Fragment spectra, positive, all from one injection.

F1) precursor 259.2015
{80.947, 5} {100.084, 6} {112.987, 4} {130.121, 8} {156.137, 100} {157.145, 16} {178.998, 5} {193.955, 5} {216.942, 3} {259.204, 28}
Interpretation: Ion C13H27N2O3+, likely [M+H]+ of C13H26N2O3; structure open. This scan alone may not settle the call. Estimated probability 0.74. Elutes at 2.9 min.
Peaks: 130.121 C7H16NO+ | 156.137 C9H18NO+

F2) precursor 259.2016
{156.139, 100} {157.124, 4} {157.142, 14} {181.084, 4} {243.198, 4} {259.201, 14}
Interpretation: Best ion formula, uncertain: C13H27N2O3+. This scan alone may not settle the call. Elutes at 2.9 min.

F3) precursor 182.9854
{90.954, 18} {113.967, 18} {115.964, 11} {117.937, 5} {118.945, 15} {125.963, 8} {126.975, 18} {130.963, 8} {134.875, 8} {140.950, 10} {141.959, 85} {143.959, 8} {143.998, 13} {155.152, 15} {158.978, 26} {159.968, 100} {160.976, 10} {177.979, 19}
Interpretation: Reads as inorganic or metal-containing ion. This scan alone may not settle the call. Estimated probability 0.77. Elutes at 2.0 min.

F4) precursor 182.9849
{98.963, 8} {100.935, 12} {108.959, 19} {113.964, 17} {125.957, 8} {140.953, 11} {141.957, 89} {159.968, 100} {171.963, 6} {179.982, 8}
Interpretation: Reads as inorganic or metal-containing ion. Estimated probability 0.80. Elutes at 2.1 min.

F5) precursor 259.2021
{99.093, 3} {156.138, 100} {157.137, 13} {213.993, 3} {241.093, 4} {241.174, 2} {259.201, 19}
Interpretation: Ion C13H27N2O3+, likely [M+H]+ of C13H26N2O3; structure open. This scan alone may not settle the call. Estimated probability 0.70. Elutes at 2.9 min.
Peaks: 156.138 C9H18NO+ | 259.201 C13H27N2O3+ precursor

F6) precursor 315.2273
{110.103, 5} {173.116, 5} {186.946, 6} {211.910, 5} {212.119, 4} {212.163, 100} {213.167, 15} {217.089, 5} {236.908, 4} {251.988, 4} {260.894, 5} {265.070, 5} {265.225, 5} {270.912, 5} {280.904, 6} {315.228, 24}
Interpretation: Formula candidates: C16H31N2O4+ (34% of fragment height). Elutes at 3.2 min.

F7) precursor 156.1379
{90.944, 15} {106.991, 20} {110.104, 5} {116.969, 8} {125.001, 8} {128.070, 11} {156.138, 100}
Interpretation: Best ion formula, uncertain: C9H18NO+. Elutes at 2.7 min.

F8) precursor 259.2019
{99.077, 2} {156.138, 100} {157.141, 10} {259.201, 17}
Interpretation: Tentatively 2-[3-(hexanoylamino)propyl-dimethylazaniumyl]acetate, CCCCCC(=O)NCCC[N+](C)(C)CC(=O)[O-] (C13H26N2O3, [M+H]+). Estimated probability 0.51. Elutes at 2.8 min.
Peaks: 156.138 C9H18NO+ | 259.201 C13H27N2O3+ precursor
Chance of each structure for C13H26N2O3 [M+H]+: 2-[3-(hexanoylamino)propyl-dimethylazaniumyl]acetate, CCCCCC(=O)NCCC[N+](C)(C)CC(=O)[O-]: 0.51 | something else: 0.49

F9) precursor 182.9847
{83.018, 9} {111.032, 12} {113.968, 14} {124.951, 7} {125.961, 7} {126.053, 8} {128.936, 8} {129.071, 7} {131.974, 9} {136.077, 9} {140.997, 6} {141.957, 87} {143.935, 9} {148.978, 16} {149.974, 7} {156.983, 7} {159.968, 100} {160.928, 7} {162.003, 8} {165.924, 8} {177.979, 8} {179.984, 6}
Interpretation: Reads as inorganic or metal-containing ion. Estimated probability 0.80. Elutes at 2.2 min.

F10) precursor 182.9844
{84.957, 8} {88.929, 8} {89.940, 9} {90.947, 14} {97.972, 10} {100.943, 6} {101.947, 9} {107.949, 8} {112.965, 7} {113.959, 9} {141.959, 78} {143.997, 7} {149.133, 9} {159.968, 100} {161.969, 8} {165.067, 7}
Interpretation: Reads as inorganic or metal-containing ion. Estimated probability 0.80. Elutes at 2.1 min.

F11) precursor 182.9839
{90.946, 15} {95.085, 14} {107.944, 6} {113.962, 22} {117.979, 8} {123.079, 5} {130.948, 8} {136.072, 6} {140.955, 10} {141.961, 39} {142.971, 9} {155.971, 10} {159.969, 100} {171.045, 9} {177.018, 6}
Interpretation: Reads as inorganic or metal-containing ion. Estimated probability 0.80. Elutes at 2.1 min.

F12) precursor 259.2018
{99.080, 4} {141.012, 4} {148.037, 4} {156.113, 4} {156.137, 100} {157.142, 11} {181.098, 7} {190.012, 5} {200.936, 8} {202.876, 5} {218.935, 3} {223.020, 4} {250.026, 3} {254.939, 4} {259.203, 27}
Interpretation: Ion C13H27N2O3+, likely [M+H]+ of C13H26N2O3; structure open. This scan alone may not settle the call. Estimated probability 0.71. Elutes at 2.7 min.
Peaks: 156.137 C9H18NO+ | 259.203 C13H27N2O3+ precursor

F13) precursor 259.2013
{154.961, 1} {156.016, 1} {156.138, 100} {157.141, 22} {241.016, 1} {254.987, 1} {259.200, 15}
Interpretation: Ion C13H27N2O3+, likely [M+H]+ of C13H26N2O3; structure open. Estimated probability 0.80. Elutes at 2.7 min.
Peaks: 156.138 C9H18NO+ | 259.200 C13H27N2O3+ precursor

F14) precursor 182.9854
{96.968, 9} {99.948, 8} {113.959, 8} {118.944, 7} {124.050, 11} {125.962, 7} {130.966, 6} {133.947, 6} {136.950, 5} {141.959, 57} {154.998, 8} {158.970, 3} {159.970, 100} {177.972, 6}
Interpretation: Reads as inorganic or metal-containing ion. Estimated probability 0.80. Elutes at 2.0 min.

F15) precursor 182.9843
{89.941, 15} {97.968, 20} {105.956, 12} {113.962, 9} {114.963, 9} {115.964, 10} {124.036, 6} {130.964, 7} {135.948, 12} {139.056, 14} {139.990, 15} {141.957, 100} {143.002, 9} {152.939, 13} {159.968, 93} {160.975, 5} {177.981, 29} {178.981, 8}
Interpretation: Reads as inorganic or metal-containing ion. Estimated probability 0.80. Elutes at 2.1 min.

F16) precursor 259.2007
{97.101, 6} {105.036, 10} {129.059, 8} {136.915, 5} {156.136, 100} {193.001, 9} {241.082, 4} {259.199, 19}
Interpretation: Best ion formula, uncertain: C13H27N2O3+. This scan alone may not settle the call. Much of the strong signal is not assigned to this ion. Elutes at 2.9 min.

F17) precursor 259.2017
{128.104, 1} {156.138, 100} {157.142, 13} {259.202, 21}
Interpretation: Best ion formula, uncertain: C13H27N2O3+. This scan alone may not settle the call. Elutes at 2.8 min.

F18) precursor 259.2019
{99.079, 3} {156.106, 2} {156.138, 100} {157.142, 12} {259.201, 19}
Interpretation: Ion C13H27N2O3+, likely [M+H]+ of C13H26N2O3; structure open. This scan alone may not settle the call. Estimated probability 0.72. Elutes at 2.8 min.
Peaks: 156.138 C9H18NO+

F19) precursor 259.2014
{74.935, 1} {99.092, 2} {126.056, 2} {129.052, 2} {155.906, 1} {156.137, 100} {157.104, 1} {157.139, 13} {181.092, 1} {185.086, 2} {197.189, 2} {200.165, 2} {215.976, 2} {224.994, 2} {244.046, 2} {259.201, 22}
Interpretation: Ion C13H27N2O3+, likely [M+H]+ of C13H26N2O3; structure open. This scan alone may not settle the call. Estimated probability 0.75. Elutes at 2.7 min.
Peaks: 156.137 C9H18NO+ | 259.201 C13H27N2O3+ precursor

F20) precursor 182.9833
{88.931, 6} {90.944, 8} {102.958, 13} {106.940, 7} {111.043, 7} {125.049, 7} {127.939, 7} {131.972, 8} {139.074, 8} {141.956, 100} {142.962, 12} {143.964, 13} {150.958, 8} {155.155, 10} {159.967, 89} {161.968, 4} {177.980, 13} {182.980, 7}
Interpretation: Reads as inorganic or metal-containing ion. Estimated probability 0.80. Elutes at 2.2 min.

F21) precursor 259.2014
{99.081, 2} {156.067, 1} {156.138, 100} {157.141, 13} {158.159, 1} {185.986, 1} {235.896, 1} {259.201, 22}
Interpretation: Tentatively 2-[3-(hexanoylamino)propyl-dimethylazaniumyl]acetate, CCCCCC(=O)NCCC[N+](C)(C)CC(=O)[O-] (C13H26N2O3, [M+H]+). Estimated probability 0.51. Elutes at 2.8 min.
Peaks: 156.138 C9H18NO+ | 259.201 C13H27N2O3+ precursor
Chance of each structure for C13H26N2O3 [M+H]+: 2-[3-(hexanoylamino)propyl-dimethylazaniumyl]acetate, CCCCCC(=O)NCCC[N+](C)(C)CC(=O)[O-]: 0.51 | something else: 0.49

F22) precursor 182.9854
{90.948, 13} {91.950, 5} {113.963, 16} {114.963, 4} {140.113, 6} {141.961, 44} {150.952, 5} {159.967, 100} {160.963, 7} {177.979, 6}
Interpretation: Reads as inorganic or metal-containing ion. Estimated probability 0.80. Elutes at 2.2 min.

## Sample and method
Mass spectrometer: maXis
Method: maXis
Run type: standard
Title: Standards and Controls Relating to Belizean Sediment Metabolome Analysis
MassIVE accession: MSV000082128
